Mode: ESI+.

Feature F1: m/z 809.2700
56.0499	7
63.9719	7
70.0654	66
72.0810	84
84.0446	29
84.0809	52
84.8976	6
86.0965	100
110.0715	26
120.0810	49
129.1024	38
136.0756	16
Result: Low-mass fragments fit 136.0756 C8H10NO+, 120.0810 C8H10N+, 110.0715 C5H8N3+, 86.0965 C5H12N+, 84.0809 C5H10N+, 84.0446 C4H6NO+, 72.0810 C4H10N+, 70.0654 C4H8N+, 56.0499 C3H6N+. Possible markers: 136.0756 (tyrosine immonium), 120.0810 (phenylalanine immonium), 110.0715 (histidine immonium). RT 310 s.

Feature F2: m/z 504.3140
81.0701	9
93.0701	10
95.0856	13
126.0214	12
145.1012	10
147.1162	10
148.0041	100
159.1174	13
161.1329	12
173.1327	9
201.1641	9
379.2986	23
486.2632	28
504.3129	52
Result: Low-mass fragments fit 173.1327 C13H17+, 161.1329 C12H17+, 159.1174 C12H15+, 145.1012 C11H13+, 95.0856 C7H11+, 93.0701 C7H9+, 81.0701 C6H9+. RT 315 s.

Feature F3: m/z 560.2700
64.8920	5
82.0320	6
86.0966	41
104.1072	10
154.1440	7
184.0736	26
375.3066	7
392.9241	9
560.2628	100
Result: Low-mass fragments fit 104.1072 C5H14NO+, 86.0966 C5H12N+. Possible markers: 104.1072 (choline). RT 318 s.

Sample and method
Organism: Mus musculus
Instrument: Q Exactive
Study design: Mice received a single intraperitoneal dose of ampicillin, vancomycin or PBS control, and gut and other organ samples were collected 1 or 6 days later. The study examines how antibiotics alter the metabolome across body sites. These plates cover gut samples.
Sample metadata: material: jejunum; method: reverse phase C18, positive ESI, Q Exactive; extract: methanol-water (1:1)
Study: ABX 3D Mouse Plates 1-16
